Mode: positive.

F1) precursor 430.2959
430.2920; 341 = precursor,
412.2844; 888 = C26H38NO3+ (H2O lost),
355.2611; 481 = C24H35O2+ (C2H5NO2 lost),
337.2504; 999,
319.2411; 513 = C24H31+ (C2H9NO4 lost),
309.2584; 163 = C23H33+ (C3H7NO4 lost),
243.1761; 150,
239.1796; 132 = C18H23+ (C8H17NO4 lost),
231.1721; 176,
229.1571; 167,
223.1468; 125,
215.1793; 116 = C16H23+,
213.1632; 266 = C16H21+,
211.1475; 195 = C16H19+,
209.1310; 190,
199.1467; 241,
175.1466; 169,
173.1312; 207,
161.1322; 275 = C12H17+,
159.1162; 153 = C12H15+,
158.0797; 393,
147.1149; 143,
145.1012; 145 = C11H13+,
133.1004; 128 = C10H13+,
121.1012; 143 = C9H13+,
119.0848; 118 = C9H11+,
109.1003; 162 = C8H13+,
76.0391; 497 = C2H6NO2+
Annotation: Ion formula C26H40NO4+; adduct and structure open. Class: Steroids and steroid derivatives. (p = 1.00).

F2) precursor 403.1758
385.1721; 48,
367.1536; 60 = C22H23O5+ (2 H2O lost),
354.1386; 33,
335.1253; 40,
304.1094; 70,
265.1075; 62 = C14H17O5+ (C8H10O2 lost),
235.0950; 40,
217.0859; 413 = C13H13O3+ (C9H14O4 lost),
195.1009; 30,
189.0908; 63 = C12H13O2+,
182.0886; 34,
181.0871; 114,
176.0812; 47,
175.0752; 313 = C11H11O2+,
119.0488; 999 = C8H7O+,
85.0270; 32,
69.0338; 34
Annotation: Tentative composition C22H27O7+. (p = 0.80).

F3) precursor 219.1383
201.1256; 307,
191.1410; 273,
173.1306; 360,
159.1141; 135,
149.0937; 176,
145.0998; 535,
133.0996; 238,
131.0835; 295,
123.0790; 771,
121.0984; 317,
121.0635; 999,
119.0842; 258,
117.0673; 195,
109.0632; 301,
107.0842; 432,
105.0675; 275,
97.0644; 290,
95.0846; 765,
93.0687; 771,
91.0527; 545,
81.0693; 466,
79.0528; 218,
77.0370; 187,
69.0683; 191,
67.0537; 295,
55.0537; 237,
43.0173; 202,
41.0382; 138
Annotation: Tentative composition C14H19O2+. The call may need more than this one scan.

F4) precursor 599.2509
599.2477; 999 = precursor,
583.2513; 14,
582.2416; 47,
581.2404; 220 = C33H33N4O6+ (H2O lost),
571.2600; 22,
567.1819; 16,
553.2635; 12,
527.2173; 20 = C31H31N2O6+ (C2H4N2O lost),
526.2189; 52 = C30H30N4O5+•,
499.2311; 22,
498.2340; 13,
464.1775; 13,
463.2023; 19 = C30H27N2O3+ (C3H8N2O4 lost),
447.1714; 20 = C29H23N2O3+ (C4H12N2O4 lost),
327.1329; 58 = C18H19N2O4+,
324.1523; 18,
313.1176; 53 = C17H17N2O4+,
301.1175; 19 = C16H17N2O4+,
299.1363; 69 = C14H21NO6+•,
297.1253; 38 = C20H15N3+•,
295.1091; 13,
287.1332; 30,
285.1219; 41 = C16H17N2O3+,
241.1313; 22 = C12H19NO4+•,
162.0901; 23,
129.0649; 14 = C5H9N2O2+,
90.0619; 12,
84.0786; 14
Annotation: Tentative composition C33H35N4O7+. (p = 0.80).

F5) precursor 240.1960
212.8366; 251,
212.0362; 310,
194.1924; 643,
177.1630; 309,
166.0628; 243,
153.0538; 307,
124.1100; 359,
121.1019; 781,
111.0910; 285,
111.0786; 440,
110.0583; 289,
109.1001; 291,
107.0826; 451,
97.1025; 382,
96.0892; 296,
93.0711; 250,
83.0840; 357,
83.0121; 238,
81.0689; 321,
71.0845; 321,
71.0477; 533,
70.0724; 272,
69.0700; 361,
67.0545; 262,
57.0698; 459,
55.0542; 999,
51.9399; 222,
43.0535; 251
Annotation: Ion formula C14H26NO2+; adduct and structure open.

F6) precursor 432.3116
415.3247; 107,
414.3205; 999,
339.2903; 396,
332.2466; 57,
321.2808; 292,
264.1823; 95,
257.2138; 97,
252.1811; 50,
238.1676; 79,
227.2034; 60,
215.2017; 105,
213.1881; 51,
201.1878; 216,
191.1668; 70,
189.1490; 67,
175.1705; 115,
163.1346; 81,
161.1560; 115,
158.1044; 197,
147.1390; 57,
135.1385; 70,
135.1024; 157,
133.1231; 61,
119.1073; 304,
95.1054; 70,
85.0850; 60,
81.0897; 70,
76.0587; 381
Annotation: Tentative composition C26H42NO4+. Another ion of the same compound would help confirm this. Much of the strong signal is not assigned to this ion.

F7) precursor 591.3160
591.3120; 795 = precursor,
549.9460; 35,
469.2516; 44,
468.2461; 450,
467.2325; 36,
466.2348; 177,
462.1446; 42,
449.1746; 43,
416.2893; 91,
415.2808; 999 = C24H40NaO4+ (C6H8O6 lost),
344.1685; 49,
343.1627; 83,
318.1696; 44,
304.1719; 141,
303.1706; 869,
302.1541; 39,
301.1544; 938,
244.0941; 40,
229.1874; 39,
201.0270; 112,
200.0207; 65,
199.0211; 669 = C6H8NaO6+,
181.1018; 37,
181.0120; 84 = C8H5O5+,
180.1012; 697,
164.0689; 41,
163.0017; 44,
123.0595; 49
Annotation: [M+Na]+ of C30H48O10; probably CC(CCC(=O)O)C1CCC2C3C(O)CC4CC(OC5OC(C(=O)O)C(O)C(O)C5O)CCC4(C)C3CCC12C or a near isomer. Class: Steroids and steroid derivatives. (p = 0.83).
Possible structures for C30H48O10 [M+Na]+ (probability): chenodeoxycholoyl-24-O-(beta-glucuronate), CC(CCC(=O)OC1OC(C(=O)O)C(O)C(O)C1O)C1CCC2C3C(O)CC4CC(O)CCC4(C)C3CCC12C: 27%; hyodeoxycholate 6-O-(beta-glucuronate), CC(CCC(=O)O)C1CCC2C3CC(OC4OC(C(=O)O)C(O)C(O)C4O)C4CC(O)CCC4(C)C3CCC12C: 12%; CC(CCC(=O)O)C1CCC2C3C(O)CC4CC(OC5OC(C(=O)O)C(O)C(O)C5O)CCC4(C)C3CCC12C: 8%; hyodeoxycholoyl-24-O-(beta-glucuronate), CC(CCC(=O)OC1OC(C(=O)O)C(O)C(O)C1O)C1CCC2C3CC(O)C4CC(O)CCC4(C)C3CCC12C: 5%; not listed: 48%

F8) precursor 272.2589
254.2474; 999 = C16H32NO+ (H2O lost),
236.2369; 308 = C16H30N+ (2 H2O lost),
224.2367; 292 = C15H30N+ (CH4O2 lost),
164.8731; 168,
133.1007; 84 = C10H13+ (C6H21NO2 lost),
109.1010; 116 = C8H13+ (C8H21NO2 lost),
97.1010; 209 = C7H13+ (C9H21NO2 lost),
97.0649; 132 = C6H9O+ (C10H25NO lost),
96.0818; 104,
95.0858; 412 = C7H11+ (C9H23NO2 lost),
93.0698; 310 = C7H9+ (C9H25NO2 lost),
86.0590; 79 = C4H8NO+ (C12H26O lost),
83.0853; 206 = C6H11+ (C10H23NO2 lost),
82.0649; 131 = C5H8N+ (C11H26O2 lost),
81.0700; 338 = C6H9+ (C10H25NO2 lost),
79.0524; 115,
71.0847; 123 = C5H11+,
71.0472; 73,
69.0699; 327 = C5H9+,
67.0544; 418 = C5H7+,
60.0443; 117 = C2H6NO+,
58.0283; 100 = C2H4NO+,
57.0697; 354 = C4H9+,
57.0339; 87 = C3H5O+,
56.0498; 639 = C3H6N+,
55.0547; 500 = C4H7+,
43.0545; 234 = C3H7+,
41.0383; 137 = C3H5+
Annotation: A weak lead: SPB 16:1;O2, C16H33NO2, [M+H]+. (p = 0.60).

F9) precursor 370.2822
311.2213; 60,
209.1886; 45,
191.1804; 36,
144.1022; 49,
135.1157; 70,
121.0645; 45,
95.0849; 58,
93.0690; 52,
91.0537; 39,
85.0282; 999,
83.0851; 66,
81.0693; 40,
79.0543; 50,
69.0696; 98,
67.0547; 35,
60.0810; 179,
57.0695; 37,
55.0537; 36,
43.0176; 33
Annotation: Low-mass fragments fit 95.0849 C7H11+, 93.0690 C7H9+, 85.0282 C4H5O2+, 83.0851 C6H11+, 79.0543 C6H7+, 69.0696 C5H9+, 60.0810 C3H10N+.

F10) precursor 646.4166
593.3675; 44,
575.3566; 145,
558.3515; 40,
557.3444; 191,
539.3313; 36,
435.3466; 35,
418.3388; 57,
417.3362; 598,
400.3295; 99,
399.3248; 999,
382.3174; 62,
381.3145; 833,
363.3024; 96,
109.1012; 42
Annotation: C33H60NO11+; most likely C33H56O11 as [M+NH4]+. No structure assigned.

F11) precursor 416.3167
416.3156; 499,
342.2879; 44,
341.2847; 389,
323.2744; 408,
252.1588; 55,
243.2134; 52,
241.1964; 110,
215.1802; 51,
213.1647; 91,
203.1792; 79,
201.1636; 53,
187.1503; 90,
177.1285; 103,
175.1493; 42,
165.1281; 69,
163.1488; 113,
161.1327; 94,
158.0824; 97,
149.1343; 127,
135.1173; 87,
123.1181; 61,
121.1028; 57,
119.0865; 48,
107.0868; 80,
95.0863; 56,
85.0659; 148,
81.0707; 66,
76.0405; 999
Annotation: Mass differences fit C2H5NO2 to 341.2847. Low-mass fragments fit 161.1327 C12H17+, 135.1173 C10H15+.

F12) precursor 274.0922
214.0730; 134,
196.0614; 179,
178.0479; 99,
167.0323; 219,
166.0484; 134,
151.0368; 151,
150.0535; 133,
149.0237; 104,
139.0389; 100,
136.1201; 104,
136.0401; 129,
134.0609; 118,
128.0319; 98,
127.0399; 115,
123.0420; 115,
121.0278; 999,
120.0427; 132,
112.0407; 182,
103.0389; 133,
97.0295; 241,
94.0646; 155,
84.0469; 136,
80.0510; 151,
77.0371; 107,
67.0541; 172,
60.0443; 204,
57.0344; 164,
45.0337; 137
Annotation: Ion formula C11H16NO7+; adduct and structure open.

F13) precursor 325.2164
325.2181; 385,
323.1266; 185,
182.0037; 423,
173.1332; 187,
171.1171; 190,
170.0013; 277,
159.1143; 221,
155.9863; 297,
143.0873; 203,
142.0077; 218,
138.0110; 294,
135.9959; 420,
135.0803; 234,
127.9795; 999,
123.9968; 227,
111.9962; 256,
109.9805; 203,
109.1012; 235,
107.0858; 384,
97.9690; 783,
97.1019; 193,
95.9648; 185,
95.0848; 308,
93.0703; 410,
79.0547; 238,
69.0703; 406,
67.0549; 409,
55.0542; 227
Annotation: Tentative composition C22H29O2+. Much of the strong signal is not assigned to this ion.

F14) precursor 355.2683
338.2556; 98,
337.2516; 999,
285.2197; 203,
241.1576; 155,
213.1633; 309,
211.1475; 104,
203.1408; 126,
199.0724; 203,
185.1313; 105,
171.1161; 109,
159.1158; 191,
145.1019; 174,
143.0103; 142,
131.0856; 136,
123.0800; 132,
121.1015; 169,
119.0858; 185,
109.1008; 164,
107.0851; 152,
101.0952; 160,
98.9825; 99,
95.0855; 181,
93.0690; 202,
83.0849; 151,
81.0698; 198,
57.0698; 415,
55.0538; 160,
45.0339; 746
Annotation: Low-mass fragments fit 131.0856 C10H11+, 121.1015 C9H13+, 119.0858 C9H11+, 109.1008 C8H13+, 107.0851 C8H11+, 95.0855 C7H11+, 83.0849 C6H11+, 81.0698 C6H9+, 57.0698 C4H9+, 55.0538 C4H7+, 45.0339 C2H5O+.

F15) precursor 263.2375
263.2348; 76 = precursor,
245.2257; 167 = C18H29+ (H2O lost),
203.1800; 68 = C15H23+ (C3H8O lost),
194.0630; 90,
175.1485; 78 = C13H19+ (C5H12O lost),
163.1468; 133,
161.1326; 82 = C12H17+ (C6H14O lost),
157.8751; 80,
149.1302; 79,
135.1150; 66,
133.1004; 195 = C10H13+ (C8H18O lost),
123.1161; 153 = C9H15+ (C9H16O lost),
121.1005; 284 = C9H13+ (C9H18O lost),
119.0853; 129 = C9H11+ (C9H20O lost),
109.1008; 244 = C8H13+ (C10H18O lost),
107.0836; 91,
95.0856; 543 = C7H11+ (C11H20O lost),
93.0690; 230 = C7H9+ (C11H22O lost),
91.0541; 205 = C7H7+ (C11H24O lost),
83.0855; 202 = C6H11+ (C12H20O lost),
81.0699; 999 = C6H9+ (C12H22O lost),
79.0537; 67 = C6H7+ (C12H24O lost),
71.0841; 71,
69.0703; 409 = C5H9+ (C13H22O lost),
67.0539; 385 = C5H7+ (C13H24O lost),
57.0706; 316 = C4H9+,
55.0542; 201 = C4H7+,
43.0544; 119 = C3H7+
Annotation: Ion formula C18H31O+; adduct and structure open. Class: Fatty Acyls. (p = 1.00).

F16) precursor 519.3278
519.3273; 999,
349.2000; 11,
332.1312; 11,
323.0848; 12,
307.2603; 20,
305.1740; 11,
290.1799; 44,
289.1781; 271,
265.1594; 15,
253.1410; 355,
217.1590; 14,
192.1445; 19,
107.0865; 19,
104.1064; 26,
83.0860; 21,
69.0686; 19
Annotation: Low-mass fragments fit 104.1064 C5H14NO+, 83.0860 C6H11+.

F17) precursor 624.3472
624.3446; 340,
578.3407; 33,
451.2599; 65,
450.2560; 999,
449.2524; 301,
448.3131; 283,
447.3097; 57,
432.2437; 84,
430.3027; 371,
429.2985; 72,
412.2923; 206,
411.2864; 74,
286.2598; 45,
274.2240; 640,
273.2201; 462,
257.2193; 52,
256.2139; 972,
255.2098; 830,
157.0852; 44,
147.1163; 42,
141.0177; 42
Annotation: Tentative composition C33H51O11+. The selected precursor is its M+1 isotope peak.

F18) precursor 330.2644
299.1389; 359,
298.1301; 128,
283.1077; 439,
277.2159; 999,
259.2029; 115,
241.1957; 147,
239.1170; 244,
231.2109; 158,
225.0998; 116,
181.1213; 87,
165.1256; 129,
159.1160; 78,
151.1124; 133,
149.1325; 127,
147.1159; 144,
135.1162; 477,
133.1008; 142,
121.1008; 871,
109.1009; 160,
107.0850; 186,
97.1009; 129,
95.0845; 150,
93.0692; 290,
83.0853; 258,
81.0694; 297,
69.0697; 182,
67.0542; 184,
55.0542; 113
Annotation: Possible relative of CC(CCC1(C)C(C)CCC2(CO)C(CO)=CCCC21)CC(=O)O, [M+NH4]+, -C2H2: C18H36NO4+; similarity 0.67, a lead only. Formula candidates: C18H36NO4+ (68% of fragment height). The first would be C18H35NO4 as [M+H]+. Under C18H36NO4+: assigned ions: 277.2159 C18H29O2+, 241.1957 C18H25+, 231.2109 C17H27+, 181.1213 C11H17O2+, 159.1160 C12H15+, 151.1124 C10H15O+, 149.1325 C11H17+, 147.1159 C11H15+, 135.1162 C10H15+, 133.1008 C10H13+, 121.1008 C9H13+, 109.1009 C8H13+, 107.0850 C8H11+, 97.1009 C7H13+, 95.0845 C7H11+, 93.0692 C7H9+, 83.0853 C6H11+, 81.0694 C6H9+, 69.0697 C5H9+, 67.0542 C5H7+, 55.0542 C4H7+.

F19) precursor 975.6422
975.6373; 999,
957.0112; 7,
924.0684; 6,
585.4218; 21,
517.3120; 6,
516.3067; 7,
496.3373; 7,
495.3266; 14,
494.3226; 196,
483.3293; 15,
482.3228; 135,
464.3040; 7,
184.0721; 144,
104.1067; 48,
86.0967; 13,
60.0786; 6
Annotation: Low-mass fragments fit 104.1067 C5H14NO+, 86.0967 C5H12N+.

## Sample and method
Organism: Homo sapiens
Mass spectrometer: 6545 Q-TOF LC/MS
Dose: 50 uL injection
Data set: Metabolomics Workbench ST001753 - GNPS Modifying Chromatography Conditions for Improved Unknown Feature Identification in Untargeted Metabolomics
Keywords: GNPS
